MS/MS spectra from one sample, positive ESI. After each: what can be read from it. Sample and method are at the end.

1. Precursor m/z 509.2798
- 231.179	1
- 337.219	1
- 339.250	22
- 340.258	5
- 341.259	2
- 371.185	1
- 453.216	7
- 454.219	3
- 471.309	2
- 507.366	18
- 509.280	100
The ion is C29H43NaO4P+. Another ion of the same compound would help confirm this. RT 8.2 min.

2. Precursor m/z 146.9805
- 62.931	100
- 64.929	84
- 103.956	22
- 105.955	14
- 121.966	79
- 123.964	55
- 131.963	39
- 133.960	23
Likely inorganic or metal-containing ion. RT 8.2 min.

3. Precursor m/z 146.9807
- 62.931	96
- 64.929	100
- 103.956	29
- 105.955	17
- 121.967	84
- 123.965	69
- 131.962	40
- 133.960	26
Likely inorganic or metal-containing ion. RT 8.7 min.

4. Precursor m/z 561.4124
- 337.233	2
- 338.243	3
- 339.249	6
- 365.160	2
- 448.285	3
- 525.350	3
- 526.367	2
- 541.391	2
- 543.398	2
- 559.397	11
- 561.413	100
Ranked ion formulas (unconfirmed): C29H57N2O8+ (49% of fragment height). Top candidate: [M+H]+ of C29H56N2O8. If C29H57N2O8+: fragments: 339.249 C15H35N2O6+, 337.233 C15H33N2O6+. RT 8.8 min.

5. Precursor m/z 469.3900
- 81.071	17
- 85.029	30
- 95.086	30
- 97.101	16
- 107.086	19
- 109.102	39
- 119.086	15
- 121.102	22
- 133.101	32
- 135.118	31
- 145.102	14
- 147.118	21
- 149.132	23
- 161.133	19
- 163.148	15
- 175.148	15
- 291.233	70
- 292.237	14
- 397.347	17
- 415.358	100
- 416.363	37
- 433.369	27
Ion formula probably C28H53O5+. RT 8.9 min.
Fragment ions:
433.369 C28H49O3+
415.358 C28H47O2+
397.347 C28H45O+
175.148 C13H19+
163.148 C12H19+
161.133 C12H17+
149.132 C11H17+
147.118 C11H15+
145.102 C11H13+
135.118 C10H15+
133.101 C10H13+
121.102 C9H13+
119.086 C9H11+
109.102 C8H13+
107.086 C8H11+
97.101 C7H13+
95.086 C7H11+
85.029 C4H5O2+
81.071 C6H9+

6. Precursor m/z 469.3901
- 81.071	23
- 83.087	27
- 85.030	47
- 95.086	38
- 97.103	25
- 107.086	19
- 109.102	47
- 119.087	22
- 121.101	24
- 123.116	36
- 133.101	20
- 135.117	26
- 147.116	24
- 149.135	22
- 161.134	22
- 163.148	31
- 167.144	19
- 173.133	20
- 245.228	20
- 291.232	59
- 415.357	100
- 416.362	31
Ion formula probably C28H53O5+. This scan alone may not settle the call. RT 8.9 min.
Fragment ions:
415.357 C28H47O2+
245.228 C18H29+
173.133 C13H17+
167.144 C11H19O+
163.148 C12H19+
147.116 C11H15+
135.117 C10H15+
133.101 C10H13+
123.116 C9H15+
121.101 C9H13+
109.102 C8H13+
107.086 C8H11+
95.086 C7H11+

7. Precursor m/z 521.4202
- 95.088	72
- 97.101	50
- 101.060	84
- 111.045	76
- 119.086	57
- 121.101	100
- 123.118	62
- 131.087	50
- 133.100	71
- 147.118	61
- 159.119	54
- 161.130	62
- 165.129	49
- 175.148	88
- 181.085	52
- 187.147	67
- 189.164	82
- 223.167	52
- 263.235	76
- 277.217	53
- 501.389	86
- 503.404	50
The ion is C32H57O5+. RT 9.0 min.

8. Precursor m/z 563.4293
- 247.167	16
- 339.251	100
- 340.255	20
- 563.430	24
Ion formula probably C32H60NaO6+. RT 9.1 min.
Fragment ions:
563.430 C32H60NaO6+ precursor
339.251 C18H36NaO4+
247.167 C14H24NaO2+

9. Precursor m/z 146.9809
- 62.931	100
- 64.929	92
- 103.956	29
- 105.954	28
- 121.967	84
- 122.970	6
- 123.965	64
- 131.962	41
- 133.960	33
Likely inorganic or metal-containing ion. RT 9.2 min.

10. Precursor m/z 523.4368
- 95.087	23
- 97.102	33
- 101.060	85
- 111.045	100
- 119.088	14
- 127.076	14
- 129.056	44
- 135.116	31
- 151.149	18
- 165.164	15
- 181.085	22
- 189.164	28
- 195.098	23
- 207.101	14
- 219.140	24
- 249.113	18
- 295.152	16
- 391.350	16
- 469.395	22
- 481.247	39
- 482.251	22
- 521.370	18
Ion formula probably C32H59O5+. RT 9.2 min.
Fragment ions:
189.164 C14H21+
165.164 C12H21+
151.149 C11H19+
135.116 C10H15+
129.056 C6H9O3+
127.076 C7H11O2+
111.045 C6H7O2+
101.060 C5H9O2+
97.102 C7H13+

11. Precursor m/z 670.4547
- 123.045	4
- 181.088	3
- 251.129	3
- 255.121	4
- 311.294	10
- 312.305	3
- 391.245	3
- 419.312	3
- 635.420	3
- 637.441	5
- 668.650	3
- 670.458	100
Neutral losses: H2O + NH3 to 635.420. Small ions: 123.045 C7H7O2+. RT 9.3 min.

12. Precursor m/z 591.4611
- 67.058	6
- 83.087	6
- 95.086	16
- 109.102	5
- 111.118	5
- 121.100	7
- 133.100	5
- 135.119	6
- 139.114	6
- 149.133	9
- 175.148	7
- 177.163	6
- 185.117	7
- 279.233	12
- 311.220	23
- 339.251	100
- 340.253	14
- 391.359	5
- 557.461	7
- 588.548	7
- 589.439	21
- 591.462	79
Small ions: 149.133 C11H17+, 109.102 C8H13+, 95.086 C7H11+. RT 9.4 min.

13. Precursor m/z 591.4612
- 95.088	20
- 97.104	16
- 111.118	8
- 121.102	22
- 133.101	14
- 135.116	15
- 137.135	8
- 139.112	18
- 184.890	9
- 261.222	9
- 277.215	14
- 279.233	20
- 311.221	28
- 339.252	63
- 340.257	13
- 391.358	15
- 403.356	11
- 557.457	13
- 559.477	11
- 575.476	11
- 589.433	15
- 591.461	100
Small ions: 133.101 C10H13+, 121.102 C9H13+, 111.118 C8H15+. Ranked ion formulas (unconfirmed): C36H63O6+ (60% of fragment height). RT 9.5 min.

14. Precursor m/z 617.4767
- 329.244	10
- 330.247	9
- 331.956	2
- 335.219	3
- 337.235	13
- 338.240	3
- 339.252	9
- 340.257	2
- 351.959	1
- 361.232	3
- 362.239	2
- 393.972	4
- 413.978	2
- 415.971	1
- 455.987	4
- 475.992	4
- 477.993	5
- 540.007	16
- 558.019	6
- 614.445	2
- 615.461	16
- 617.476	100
Ion formula probably C36H66NaO6+. This scan alone may not settle the call. RT 9.5 min.

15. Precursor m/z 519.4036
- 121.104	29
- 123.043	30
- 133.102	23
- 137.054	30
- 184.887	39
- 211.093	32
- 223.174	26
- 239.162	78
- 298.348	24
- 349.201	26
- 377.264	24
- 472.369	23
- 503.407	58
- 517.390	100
Ion formula probably C32H55O5+. This scan alone may not settle the call. RT 9.5 min.

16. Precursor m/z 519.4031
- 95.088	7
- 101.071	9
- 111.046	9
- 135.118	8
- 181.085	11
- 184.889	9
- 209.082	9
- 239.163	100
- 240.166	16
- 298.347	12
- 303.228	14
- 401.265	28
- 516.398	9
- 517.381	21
Ion formula probably C32H55O5+. This scan alone may not settle the call. RT 9.6 min.

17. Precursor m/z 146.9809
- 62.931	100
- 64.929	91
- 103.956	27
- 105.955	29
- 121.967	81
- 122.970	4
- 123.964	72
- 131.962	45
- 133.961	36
Likely inorganic or metal-containing ion. RT 9.7 min.

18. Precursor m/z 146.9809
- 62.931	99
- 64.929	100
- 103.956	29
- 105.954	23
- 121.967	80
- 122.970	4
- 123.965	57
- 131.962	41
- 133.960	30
Likely inorganic or metal-containing ion. RT 10.3 min.

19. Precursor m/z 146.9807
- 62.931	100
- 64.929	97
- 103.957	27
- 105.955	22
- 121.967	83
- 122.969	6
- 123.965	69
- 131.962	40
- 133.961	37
Likely inorganic or metal-containing ion. RT 10.8 min.

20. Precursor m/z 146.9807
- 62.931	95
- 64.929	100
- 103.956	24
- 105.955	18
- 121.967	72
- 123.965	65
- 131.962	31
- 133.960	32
Likely inorganic or metal-containing ion. RT 11.3 min.

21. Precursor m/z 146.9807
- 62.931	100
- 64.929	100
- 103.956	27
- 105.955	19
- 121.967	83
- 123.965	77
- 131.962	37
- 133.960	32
Likely inorganic or metal-containing ion. RT 11.8 min.

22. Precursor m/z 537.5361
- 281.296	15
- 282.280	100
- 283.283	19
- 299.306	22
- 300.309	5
[M+H]+ of C34H68N2O2; a weak lead is N-[2-(hexadecanoylamino)ethyl]hexadecanamide, CCCCCCCCCCCCCCCC(=O)NCCNC(=O)CCCCCCCCCCCCCCC or something close to it. Likely class: Fatty Acyls. RT 11.9 min.
Candidates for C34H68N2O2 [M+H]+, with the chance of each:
N-[2-(hexadecanoylamino)ethyl]hexadecanamide, CCCCCCCCCCCCCCCC(=O)NCCNC(=O)CCCCCCCCCCCCCCC 68%
something else 32%
Fragment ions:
299.306 C18H39N2O+
282.280 C18H36NO+
281.296 C18H37N2+

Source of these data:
Organism: Homo sapiens
Instrument: maXis
Preparation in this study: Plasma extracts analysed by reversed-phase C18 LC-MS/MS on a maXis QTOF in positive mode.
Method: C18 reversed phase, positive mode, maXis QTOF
Material: blood plasma
Dataset: ONR - Human-Plasma - QTOF
Tags: human, plasma
